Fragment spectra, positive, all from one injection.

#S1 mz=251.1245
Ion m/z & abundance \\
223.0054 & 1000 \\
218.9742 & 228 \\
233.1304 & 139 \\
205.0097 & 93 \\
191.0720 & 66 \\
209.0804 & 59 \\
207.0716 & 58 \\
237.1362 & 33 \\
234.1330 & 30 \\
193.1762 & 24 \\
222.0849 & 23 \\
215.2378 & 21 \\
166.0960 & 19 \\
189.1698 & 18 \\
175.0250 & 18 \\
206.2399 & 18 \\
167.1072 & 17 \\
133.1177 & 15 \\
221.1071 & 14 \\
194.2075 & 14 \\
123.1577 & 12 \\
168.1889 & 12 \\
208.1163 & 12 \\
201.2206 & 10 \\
Tentative composition C12H20NaO4+. This ion alone may not settle the call. Some main peaks are unassigned, so the spectrum may be mixed. RT 546 s.

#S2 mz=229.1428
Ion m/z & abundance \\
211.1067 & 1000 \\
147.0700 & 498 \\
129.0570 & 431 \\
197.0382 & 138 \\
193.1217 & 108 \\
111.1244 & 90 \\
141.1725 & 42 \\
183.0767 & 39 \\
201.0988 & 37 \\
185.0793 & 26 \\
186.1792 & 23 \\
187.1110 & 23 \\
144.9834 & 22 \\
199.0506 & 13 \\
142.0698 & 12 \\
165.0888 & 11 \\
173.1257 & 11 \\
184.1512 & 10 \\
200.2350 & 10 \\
Tentative composition C12H21O4+. A better scan would help confirm this. Some main peaks are unassigned, so the spectrum may be mixed. RT 546 s.

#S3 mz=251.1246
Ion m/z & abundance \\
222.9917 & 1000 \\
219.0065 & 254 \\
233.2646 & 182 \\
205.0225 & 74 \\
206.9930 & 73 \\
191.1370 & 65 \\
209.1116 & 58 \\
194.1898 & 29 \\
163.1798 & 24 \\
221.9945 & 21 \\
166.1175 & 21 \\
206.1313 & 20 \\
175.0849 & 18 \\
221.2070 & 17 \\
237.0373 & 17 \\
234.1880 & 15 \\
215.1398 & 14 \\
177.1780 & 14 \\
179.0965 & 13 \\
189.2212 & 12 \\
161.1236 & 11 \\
Tentative composition C12H20NaO4+. This ion alone may not settle the call. Some main peaks are unassigned, so the spectrum may be mixed. RT 547 s.

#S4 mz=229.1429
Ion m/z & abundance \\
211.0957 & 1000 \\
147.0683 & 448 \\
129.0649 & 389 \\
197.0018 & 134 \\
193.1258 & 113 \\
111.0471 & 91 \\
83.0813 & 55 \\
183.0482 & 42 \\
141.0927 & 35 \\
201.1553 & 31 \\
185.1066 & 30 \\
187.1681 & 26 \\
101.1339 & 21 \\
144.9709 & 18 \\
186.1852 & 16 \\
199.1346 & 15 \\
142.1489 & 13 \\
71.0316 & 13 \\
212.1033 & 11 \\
Tentative composition C12H21O4+. A better scan would help confirm this. Some main peaks are unassigned, so the spectrum may be mixed. RT 547 s.

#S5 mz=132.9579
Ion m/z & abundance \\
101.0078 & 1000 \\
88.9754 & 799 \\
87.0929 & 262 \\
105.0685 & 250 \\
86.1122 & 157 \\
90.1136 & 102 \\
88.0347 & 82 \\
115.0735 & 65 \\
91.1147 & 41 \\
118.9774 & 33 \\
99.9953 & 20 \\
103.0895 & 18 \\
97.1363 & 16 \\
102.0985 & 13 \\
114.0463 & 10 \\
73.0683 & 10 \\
Likely inorganic or metal-containing ion. A better scan would help confirm this. (p = 0.69). RT 547 s.

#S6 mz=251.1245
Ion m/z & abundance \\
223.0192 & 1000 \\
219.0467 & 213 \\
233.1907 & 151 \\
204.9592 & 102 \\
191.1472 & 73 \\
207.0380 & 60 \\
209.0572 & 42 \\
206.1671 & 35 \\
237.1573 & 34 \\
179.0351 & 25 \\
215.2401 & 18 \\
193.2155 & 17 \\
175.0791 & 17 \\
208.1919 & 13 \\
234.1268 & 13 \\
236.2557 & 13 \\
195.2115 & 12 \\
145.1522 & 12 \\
The ion is C12H20NaO4+. This ion alone may not settle the call. Some main peaks are unassigned, so the spectrum may be mixed. RT 548 s.

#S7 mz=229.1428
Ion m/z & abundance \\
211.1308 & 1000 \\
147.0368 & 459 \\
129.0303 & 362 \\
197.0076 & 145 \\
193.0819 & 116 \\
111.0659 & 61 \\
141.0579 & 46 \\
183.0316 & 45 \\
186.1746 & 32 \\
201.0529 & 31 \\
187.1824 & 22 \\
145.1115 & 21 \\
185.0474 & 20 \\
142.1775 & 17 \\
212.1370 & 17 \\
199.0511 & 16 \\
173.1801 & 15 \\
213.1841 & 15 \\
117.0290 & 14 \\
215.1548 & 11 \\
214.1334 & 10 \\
The ion is C12H21O4+. A better scan would help confirm this. Some main peaks are unassigned, so the spectrum may be mixed. RT 548 s.

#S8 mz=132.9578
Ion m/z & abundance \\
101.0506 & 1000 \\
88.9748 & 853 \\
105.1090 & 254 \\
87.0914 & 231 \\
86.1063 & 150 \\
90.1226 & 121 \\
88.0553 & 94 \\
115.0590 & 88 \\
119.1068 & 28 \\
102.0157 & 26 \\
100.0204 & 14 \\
Likely inorganic or metal-containing ion. A better scan would help confirm this. (p = 0.66). RT 549 s.

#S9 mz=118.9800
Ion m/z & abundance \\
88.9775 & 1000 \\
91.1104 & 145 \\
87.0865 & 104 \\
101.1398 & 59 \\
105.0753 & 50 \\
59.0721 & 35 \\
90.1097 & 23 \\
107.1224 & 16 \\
Likely inorganic or metal-containing ion. A better scan would help confirm this. (p = 0.78). RT 549 s.

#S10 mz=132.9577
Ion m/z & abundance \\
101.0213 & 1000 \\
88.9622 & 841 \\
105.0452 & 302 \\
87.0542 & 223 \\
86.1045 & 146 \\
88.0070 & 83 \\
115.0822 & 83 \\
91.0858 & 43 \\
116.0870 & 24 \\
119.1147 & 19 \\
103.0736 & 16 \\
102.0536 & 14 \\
Likely inorganic or metal-containing ion. A better scan would help confirm this. (p = 0.72). RT 550 s.

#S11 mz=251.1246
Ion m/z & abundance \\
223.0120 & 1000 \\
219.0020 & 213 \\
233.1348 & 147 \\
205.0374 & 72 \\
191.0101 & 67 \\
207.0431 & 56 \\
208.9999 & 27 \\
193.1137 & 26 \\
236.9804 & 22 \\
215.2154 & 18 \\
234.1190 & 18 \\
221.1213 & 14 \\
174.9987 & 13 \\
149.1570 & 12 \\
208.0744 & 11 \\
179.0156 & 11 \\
Tentative composition C12H20NaO4+. This ion alone may not settle the call. Some main peaks are unassigned, so the spectrum may be mixed. RT 550 s.

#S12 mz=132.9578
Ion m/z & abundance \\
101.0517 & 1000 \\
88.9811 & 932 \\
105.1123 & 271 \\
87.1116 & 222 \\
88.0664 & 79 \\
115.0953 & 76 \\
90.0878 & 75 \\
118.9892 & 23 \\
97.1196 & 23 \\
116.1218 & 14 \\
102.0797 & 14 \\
Likely inorganic or metal-containing ion. A better scan would help confirm this. (p = 0.72). RT 551 s.

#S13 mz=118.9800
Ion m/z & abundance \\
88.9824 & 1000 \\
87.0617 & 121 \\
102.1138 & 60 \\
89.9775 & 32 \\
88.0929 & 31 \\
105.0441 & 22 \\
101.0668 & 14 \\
Likely inorganic or metal-containing ion. A better scan would help confirm this. (p = 0.78). RT 551 s.

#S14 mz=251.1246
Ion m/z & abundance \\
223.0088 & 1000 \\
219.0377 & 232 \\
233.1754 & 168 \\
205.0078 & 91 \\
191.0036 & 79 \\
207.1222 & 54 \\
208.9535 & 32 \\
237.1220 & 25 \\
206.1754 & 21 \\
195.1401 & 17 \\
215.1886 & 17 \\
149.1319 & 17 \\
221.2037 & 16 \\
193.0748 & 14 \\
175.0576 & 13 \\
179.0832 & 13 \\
Tentative composition C12H20NaO4+. This ion alone may not settle the call. Some main peaks are unassigned, so the spectrum may be mixed. RT 551 s.

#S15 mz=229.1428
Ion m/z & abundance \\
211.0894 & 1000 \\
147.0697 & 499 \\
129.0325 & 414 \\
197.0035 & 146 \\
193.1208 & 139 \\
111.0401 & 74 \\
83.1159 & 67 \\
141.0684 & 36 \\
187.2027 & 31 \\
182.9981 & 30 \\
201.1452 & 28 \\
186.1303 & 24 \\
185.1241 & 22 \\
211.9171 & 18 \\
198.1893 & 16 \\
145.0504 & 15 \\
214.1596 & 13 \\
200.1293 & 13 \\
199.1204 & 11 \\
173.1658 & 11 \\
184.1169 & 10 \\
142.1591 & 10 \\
Tentative composition C12H21O4+. A better scan would help confirm this. Some main peaks are unassigned, so the spectrum may be mixed. RT 551 s.

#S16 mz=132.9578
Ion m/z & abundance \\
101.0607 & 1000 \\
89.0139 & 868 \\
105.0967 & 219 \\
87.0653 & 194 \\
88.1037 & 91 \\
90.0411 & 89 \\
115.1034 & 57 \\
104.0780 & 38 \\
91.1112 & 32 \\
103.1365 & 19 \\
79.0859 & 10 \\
Likely inorganic or metal-containing ion. A better scan would help confirm this. (p = 0.67). RT 552 s.

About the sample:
Source: Homo sapiens
Instrument: LTQ Orbitrap Velos (Thermo Scientific)
Material: maternal plasma
Dataset: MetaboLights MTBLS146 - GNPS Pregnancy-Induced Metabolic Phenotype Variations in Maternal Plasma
